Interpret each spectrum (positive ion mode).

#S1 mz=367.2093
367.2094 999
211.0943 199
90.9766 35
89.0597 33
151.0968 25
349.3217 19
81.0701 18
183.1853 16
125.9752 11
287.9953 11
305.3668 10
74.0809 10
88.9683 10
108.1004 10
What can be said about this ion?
Ion formula probably C18H32NaO6+. This scan alone may not settle the call. Estimated probability 0.69. Retention 267 s.

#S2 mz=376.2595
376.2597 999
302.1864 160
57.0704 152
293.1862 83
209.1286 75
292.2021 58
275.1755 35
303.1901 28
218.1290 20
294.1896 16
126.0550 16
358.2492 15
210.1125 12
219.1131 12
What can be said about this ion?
Peaks explained: 302.1864 C17H24N3O2+, 293.1862 C16H25N2O3+, 209.1286 C11H17N2O2+, 57.0704 C4H9+. [M+H]+ of C21H33N3O3, probably CC(C)(C)C(=O)Nc1cc(NC(=O)C(C)(C)C)cc(NC(=O)C(C)(C)C)c1. Class: Benzene and substituted derivatives. Estimated probability 0.74. Retention 269 s.
Structure candidates for C21H33N3O3 [M+H]+, most likely first: CC(C)(C)C(=O)Nc1cc(NC(=O)C(C)(C)C)cc(NC(=O)C(C)(C)C)c1, p=74% | not listed, p=26%

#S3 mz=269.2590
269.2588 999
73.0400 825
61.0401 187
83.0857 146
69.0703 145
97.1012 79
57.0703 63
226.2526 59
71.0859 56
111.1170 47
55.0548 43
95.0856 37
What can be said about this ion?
Fragments: 83.0857 C6H11+, 73.0400 C2H5N2O+. Likely formula C16H32N2O ([M+H]+, ion C16H33N2O+). Estimated probability 0.80. Retention 273 s.

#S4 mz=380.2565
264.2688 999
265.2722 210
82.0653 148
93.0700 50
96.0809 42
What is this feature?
Fragments: 93.0700 C7H9+, 82.0653 C5H8N+. Likely the lipid SPBP 18:1;O2 (C18H38NO5P, [M+H]+). Much of the strong signal is not assigned to this ion. Retention 276 s.

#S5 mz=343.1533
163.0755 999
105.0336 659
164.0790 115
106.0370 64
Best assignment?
Peaks explained: 163.0755 C10H11O2+, 105.0336 C7H5O+. Tentatively Di(propylene glycol) dibenzoate, CC(COCC(C)OC(=O)c1ccccc1)OC(=O)c1ccccc1 (C20H22O5, [M+H]+). Class: Benzene and substituted derivatives. Estimated probability 0.61. Retention 276 s.
Structure candidates for C20H22O5 [M+H]+, most likely first: Di(propylene glycol) dibenzoate, CC(COCC(C)OC(=O)c1ccccc1)OC(=O)c1ccccc1, p=61% | 2-(2-benzoyloxypropoxy)propyl benzoate, CC(COC(=O)c1ccccc1)OCC(C)OC(=O)c1ccccc1, p=11% | 3-(3-benzoyloxypropoxy)propyl benzoate, O=C(OCCCOCCCOC(=O)c1ccccc1)c1ccccc1, p=10% | 2-(1-benzoyloxypropan-2-yloxy)propyl benzoate, CC(COC(=O)c1ccccc1)OC(C)COC(=O)c1ccccc1, p=9% | not listed, p=9%

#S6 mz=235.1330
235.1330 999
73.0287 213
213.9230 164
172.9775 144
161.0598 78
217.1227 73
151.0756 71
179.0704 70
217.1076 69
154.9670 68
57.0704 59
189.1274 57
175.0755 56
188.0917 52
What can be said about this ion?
Neutral losses: H2O to 217.1227, CH2O2 to 189.1274, C4H8 to 179.0704. Ion formula probably C14H19O3+. Estimated probability 0.89. Retention 277 s.
Structure candidates for C14H18O3 [M+H]+, most likely first: Stiripentol, CC(C)(C)C(O)C=Cc1ccc2c(c1)OCO2, p=17% | COc1ccc(C(C)=O)cc1C(=O)CC(C)C, p=4% | not listed, p=79%

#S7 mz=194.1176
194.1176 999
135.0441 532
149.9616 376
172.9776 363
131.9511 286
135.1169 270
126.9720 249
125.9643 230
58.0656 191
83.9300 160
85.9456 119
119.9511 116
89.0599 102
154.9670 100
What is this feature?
Neutral losses: C3H9N to 135.0441. The ion is C11H16NO2+. This scan alone may not settle the call. Retention 278 s.

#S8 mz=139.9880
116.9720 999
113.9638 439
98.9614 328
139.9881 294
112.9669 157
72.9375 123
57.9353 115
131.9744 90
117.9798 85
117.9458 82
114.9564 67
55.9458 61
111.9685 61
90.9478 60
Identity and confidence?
Reads as inorganic or metal-containing ion. Estimated probability 0.80. Retention 279 s.

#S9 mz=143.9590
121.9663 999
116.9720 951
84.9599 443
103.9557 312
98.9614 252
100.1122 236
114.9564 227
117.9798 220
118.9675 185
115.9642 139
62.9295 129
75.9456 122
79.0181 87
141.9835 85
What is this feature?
Reads as inorganic or metal-containing ion. Estimated probability 0.80. Retention 279 s.

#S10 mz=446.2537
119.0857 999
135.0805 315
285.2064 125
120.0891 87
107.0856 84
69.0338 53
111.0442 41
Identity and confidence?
Peaks explained: 285.2064 C16H29O4+, 135.0805 C9H11O+, 119.0857 C9H11+. Likely formula C25H32O6 ([M+NH4]+, ion C25H36NO6+). Estimated probability 0.88. Retention 280 s.
Structure candidates for C25H32O6 [M+NH4]+, most likely first: Cc1ccc(C2OC(C(O)CO)C3OC(c4ccc(C)c(C)c4)OC(C)C3O2)cc1C, p=13% | Cc1ccc(C2OC3COC(c4ccc(C(C)C)cc4)OC3C(C(O)CO)O2)cc1C, p=9% | Cc1ccc(C2OCC3OC(c4ccc(C(C)C)cc4)OC(C(O)CO)C3O2)cc1C, p=5% | not listed, p=73%

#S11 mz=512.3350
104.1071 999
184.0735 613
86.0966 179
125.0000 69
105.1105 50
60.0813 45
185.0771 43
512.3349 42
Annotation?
Assigned ions: 184.0735 C5H15NO4P+, 125.0000 C2H6O4P+, 104.1071 C5H14NO+, 86.0966 C5H12N+, 60.0813 C3H10N+. A weak lead: LPC 16:0;O, C24H50NO8P, [M+H]+. Estimated probability 0.99. Retention 282 s.

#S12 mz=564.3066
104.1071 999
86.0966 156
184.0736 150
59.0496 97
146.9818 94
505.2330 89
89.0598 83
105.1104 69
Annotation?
Fragment formulas: 505.2330 C25H39NaO7P+, 146.9818 C2H5NaO4P+, 104.1071 C5H14NO+, 86.0966 C5H12N+, 59.0496 C3H7O+. A weak lead: LPC 20:5, C28H48NO7P, [M+Na]+. Estimated probability 0.60. Retention 283 s.

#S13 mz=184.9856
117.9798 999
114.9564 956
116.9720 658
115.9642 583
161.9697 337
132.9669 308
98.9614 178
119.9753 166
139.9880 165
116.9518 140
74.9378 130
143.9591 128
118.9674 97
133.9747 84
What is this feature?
Reads as inorganic or metal-containing ion. Estimated probability 0.80. Retention 284 s.

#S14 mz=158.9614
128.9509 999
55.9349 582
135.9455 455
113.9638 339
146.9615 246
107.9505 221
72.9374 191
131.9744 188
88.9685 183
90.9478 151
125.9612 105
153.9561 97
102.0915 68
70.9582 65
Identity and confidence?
Reads as inorganic or metal-containing ion. Estimated probability 0.80. Retention 285 s.

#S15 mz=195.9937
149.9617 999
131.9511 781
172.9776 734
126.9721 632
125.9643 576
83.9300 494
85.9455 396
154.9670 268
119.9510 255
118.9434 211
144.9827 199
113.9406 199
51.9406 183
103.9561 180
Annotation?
Reads as inorganic or metal-containing ion. Estimated probability 0.80. Retention 289 s.

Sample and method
Sample origin: Mus musculus
Acquired on: Q Exactive
Material: serum
Method: C18 positive mode DDA Q Exactive
Data set: Maternal Infant Mouse Antibiotics
